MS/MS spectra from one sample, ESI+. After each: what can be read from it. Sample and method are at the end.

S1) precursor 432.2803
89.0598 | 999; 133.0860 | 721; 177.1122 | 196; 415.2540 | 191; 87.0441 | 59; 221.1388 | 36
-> By mass alone: 133.0860 C6H13O3+, 89.0598 C4H9O2+, 87.0441 C4H7O2+. Often a marker: 133.0860 (polyethylene glycol unit), 89.0598 (polyethylene glycol unit); isomers are possible. No confident formula. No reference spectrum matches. Retention time: 3.8 min.

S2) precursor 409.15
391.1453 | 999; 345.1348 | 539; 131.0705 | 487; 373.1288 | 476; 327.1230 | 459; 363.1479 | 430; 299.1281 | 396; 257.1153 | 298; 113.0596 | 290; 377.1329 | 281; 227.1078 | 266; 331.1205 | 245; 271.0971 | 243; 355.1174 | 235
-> By mass alone: 131.0705 C6H11O3+. No confident formula. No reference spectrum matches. Retention time: 3.8 min.

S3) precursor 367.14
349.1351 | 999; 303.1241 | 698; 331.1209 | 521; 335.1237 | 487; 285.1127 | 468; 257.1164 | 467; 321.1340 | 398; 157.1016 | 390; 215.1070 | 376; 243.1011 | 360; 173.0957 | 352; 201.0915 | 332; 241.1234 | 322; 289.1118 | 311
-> By mass alone: 157.1016 C12H13+. No confident formula. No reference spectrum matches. Retention time: 3.7 min.

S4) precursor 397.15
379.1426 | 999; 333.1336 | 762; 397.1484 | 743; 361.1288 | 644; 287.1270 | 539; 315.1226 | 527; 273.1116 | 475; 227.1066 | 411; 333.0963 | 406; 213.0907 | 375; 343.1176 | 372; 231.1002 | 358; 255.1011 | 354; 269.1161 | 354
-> No confident formula. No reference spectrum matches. Retention time: 4.0 min.

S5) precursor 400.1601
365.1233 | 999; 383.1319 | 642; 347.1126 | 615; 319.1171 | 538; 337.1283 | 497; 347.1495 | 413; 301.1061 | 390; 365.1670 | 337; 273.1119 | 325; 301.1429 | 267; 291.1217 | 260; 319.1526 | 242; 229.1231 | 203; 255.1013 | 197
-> No confident formula. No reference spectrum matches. Retention time: 3.9 min.

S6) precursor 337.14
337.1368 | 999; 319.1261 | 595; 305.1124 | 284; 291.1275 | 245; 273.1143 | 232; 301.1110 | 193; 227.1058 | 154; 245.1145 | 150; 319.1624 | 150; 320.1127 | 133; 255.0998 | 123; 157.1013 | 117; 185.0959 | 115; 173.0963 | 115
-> By mass alone: 157.1013 C12H13+. No confident formula. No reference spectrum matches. Retention time: 3.6 min.

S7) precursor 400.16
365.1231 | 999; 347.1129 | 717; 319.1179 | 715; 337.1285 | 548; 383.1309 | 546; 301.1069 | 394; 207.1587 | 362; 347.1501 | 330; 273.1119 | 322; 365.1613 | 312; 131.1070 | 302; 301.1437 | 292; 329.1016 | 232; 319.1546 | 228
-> By mass alone: 131.1070 C7H15O2+. No confident formula. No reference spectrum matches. Retention time: 4.0 min.

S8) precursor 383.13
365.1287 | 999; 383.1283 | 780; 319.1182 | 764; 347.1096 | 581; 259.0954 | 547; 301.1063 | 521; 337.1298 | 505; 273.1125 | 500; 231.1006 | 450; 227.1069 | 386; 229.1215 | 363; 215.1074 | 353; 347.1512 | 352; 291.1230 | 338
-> Probably not a sample metabolite as such: calcium adduct ion, CaC18H28O4Cl+. Estimated probability 0.62. Retention time: 3.8 min.

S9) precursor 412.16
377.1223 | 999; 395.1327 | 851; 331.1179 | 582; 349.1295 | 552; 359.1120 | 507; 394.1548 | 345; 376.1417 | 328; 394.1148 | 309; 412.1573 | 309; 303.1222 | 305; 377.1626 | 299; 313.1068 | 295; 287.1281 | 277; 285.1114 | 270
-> No confident formula. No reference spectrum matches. Retention time: 3.7 min.

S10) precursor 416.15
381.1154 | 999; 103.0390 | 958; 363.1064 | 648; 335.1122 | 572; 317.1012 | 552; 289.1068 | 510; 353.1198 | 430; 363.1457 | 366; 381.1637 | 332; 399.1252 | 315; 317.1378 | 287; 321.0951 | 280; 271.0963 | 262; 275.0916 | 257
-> By mass alone: 103.0390 C4H7O3+. No confident formula. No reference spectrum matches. Retention time: 3.7 min.

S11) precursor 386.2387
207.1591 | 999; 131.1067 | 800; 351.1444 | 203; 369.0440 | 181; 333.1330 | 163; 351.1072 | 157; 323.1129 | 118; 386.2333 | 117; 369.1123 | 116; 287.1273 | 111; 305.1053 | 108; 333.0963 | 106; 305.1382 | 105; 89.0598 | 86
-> By mass alone: 131.1067 C7H15O2+, 89.0598 C4H9O2+. No confident formula. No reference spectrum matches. Retention time: 4.0 min.

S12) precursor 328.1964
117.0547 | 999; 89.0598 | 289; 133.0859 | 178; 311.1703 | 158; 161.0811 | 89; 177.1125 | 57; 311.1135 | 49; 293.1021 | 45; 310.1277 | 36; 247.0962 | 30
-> By mass alone: 133.0859 C6H13O3+, 117.0547 C5H9O3+, 89.0598 C4H9O2+. Often a marker: 133.0859 (polyethylene glycol unit), 89.0598 (polyethylene glycol unit); isomers are possible. No confident formula. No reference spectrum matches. Retention time: 3.7 min.

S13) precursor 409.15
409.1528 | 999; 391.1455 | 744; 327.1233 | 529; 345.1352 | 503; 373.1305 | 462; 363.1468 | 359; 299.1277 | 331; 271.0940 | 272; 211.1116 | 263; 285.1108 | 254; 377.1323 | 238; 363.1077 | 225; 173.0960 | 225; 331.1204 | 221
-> No confident formula. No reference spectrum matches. Retention time: 3.9 min.

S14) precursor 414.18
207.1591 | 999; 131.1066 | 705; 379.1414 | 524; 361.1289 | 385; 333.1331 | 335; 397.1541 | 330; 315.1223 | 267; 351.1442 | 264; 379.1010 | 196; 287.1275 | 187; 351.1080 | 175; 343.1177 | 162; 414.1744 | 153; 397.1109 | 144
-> Likely metal adduct ion. A better scan would help confirm this. Estimated probability 0.73. Retention time: 3.9 min.

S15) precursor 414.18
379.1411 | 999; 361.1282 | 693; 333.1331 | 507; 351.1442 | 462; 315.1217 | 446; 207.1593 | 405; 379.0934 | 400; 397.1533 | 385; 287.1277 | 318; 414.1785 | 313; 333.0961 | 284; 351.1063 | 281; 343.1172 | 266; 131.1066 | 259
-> Likely metal adduct ion. Estimated probability 0.75. Retention time: 4.0 min.

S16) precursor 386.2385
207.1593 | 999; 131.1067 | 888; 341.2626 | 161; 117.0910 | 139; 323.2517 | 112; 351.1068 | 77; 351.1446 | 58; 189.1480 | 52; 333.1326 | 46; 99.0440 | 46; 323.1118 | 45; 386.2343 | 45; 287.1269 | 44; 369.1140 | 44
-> By mass alone: 131.1067 C7H15O2+, 117.0910 C6H13O2+. No confident formula. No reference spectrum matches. Retention time: 3.8 min.

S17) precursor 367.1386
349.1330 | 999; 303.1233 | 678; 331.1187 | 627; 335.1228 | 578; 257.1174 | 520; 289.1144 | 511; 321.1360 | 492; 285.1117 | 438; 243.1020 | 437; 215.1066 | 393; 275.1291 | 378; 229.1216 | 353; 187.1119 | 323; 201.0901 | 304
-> No confident formula. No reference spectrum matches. Retention time: 3.9 min.

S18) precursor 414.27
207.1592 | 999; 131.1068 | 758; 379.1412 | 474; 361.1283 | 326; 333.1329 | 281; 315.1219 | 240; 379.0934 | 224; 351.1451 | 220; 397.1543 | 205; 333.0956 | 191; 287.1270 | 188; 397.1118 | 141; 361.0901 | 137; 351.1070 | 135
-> By mass alone: 131.1068 C7H15O2+. No confident formula. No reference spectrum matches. Retention time: 3.9 min.

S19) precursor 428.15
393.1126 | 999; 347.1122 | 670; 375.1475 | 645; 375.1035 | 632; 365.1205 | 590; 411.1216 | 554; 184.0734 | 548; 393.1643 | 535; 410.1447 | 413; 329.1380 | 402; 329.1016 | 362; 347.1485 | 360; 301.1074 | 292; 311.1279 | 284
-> No confident formula. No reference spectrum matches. Retention time: 3.9 min.

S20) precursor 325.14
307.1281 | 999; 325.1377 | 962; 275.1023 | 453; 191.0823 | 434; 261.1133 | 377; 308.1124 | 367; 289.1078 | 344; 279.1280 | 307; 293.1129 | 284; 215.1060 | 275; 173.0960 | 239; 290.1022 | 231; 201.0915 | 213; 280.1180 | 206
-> No confident formula. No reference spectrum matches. Retention time: 3.7 min.

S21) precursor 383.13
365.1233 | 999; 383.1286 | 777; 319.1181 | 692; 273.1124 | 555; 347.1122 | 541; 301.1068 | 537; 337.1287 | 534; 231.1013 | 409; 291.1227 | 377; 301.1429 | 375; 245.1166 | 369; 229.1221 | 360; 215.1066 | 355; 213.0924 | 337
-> Probably not a sample metabolite as such: calcium adduct ion, CaC18H28O4Cl+. Estimated probability 0.62. Retention time: 4.0 min.

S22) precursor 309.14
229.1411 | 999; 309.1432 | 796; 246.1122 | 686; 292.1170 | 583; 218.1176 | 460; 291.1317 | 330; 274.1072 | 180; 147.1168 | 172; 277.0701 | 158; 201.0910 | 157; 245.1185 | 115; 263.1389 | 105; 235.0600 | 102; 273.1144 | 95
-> No confident formula. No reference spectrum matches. Retention time: 3.8 min.

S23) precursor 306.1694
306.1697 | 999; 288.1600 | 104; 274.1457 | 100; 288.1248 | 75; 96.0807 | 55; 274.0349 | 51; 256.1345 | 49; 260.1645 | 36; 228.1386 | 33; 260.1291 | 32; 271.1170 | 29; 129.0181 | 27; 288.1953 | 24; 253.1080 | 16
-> By mass alone: 96.0807 C6H10N+. No confident formula. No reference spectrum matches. Retention time: 3.7 min.

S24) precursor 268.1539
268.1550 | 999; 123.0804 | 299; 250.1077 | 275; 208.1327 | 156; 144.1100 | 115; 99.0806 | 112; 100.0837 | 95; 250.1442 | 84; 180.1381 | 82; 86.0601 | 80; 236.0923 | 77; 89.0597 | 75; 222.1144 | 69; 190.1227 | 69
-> By mass alone: 123.0804 C8H11O+, 99.0806 C6H11O+, 89.0597 C4H9O2+, 86.0601 C4H8NO+. Often a marker: 89.0597 (polyethylene glycol unit); isomers are possible. No confident formula. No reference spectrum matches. Retention time: 3.8 min.

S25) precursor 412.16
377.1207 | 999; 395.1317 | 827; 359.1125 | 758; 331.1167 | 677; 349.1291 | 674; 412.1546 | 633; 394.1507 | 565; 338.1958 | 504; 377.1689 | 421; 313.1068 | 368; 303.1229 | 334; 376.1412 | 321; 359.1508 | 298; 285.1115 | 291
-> No confident formula. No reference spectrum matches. Retention time: 3.9 min.

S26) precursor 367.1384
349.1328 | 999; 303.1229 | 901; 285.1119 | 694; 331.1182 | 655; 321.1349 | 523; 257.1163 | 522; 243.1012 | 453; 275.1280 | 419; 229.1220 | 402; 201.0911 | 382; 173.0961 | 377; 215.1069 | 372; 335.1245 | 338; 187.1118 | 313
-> No confident formula. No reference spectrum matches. Retention time: 4.0 min.

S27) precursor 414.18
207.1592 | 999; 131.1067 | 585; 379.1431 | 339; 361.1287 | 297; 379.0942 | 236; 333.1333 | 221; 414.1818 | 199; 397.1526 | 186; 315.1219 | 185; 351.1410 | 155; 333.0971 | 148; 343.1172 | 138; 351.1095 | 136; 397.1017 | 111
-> Likely metal adduct ion. A better scan would help confirm this. Estimated probability 0.73. Retention time: 3.8 min.

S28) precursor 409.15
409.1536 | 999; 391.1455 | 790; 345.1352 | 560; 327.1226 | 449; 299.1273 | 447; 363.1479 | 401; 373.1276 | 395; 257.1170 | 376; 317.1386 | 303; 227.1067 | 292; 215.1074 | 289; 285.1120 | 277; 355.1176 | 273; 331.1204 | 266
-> No confident formula. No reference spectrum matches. Retention time: 4.0 min.

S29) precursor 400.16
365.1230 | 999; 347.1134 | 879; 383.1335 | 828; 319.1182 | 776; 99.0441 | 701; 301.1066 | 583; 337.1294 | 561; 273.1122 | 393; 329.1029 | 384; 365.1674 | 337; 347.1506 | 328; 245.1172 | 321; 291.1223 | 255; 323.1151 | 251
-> By mass alone: 99.0441 C5H7O2+. No confident formula. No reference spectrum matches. Retention time: 3.7 min.

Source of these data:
Source given for the study: environmental samples
Instrument: Q Exactive
Study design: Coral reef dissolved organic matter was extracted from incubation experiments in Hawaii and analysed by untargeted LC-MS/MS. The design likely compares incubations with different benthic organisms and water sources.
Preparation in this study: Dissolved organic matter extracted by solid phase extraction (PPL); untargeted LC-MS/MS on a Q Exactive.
Sample: setting: coral reef incubation experiment; extract: solid phase extraction PPL; material: coral reef dissolved organic matter (PPL extract)
Project: Coral reef DOM - REACTOME Hawaii 2017
